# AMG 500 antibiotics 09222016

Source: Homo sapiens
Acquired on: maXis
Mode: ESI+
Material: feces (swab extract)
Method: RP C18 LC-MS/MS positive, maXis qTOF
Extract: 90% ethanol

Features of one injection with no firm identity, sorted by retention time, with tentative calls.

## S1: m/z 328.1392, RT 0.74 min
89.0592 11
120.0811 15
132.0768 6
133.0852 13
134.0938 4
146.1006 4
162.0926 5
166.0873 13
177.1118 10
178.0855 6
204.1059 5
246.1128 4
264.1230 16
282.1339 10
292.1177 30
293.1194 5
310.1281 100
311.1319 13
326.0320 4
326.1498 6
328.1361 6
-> Precursor loses H2O to 310.1281, 2 H2O to 292.1177, CH2O2 + H2O to 264.1230. Ion C15H22NO7+, likely [M+H]+ of C15H21NO7; structure open. (p = 0.78)

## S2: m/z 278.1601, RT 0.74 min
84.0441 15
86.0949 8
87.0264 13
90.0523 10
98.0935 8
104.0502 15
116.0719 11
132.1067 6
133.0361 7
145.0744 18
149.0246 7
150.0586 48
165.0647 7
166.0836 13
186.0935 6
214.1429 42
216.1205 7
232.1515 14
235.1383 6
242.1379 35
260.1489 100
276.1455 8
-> Precursor loses H2O to 260.1489, 2 H2O to 242.1379, CH2O2 + H2O to 214.1429. Ion C12H24NO6+, likely [M+H]+ of C12H23NO6; structure open. (p = 0.72)

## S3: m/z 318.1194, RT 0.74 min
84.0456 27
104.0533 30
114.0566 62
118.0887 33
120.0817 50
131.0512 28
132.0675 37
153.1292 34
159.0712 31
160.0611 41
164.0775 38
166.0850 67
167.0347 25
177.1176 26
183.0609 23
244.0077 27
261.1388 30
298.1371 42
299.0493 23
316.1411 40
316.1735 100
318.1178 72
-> Low-mass fragments fit 160.0611 C7H6N5+.
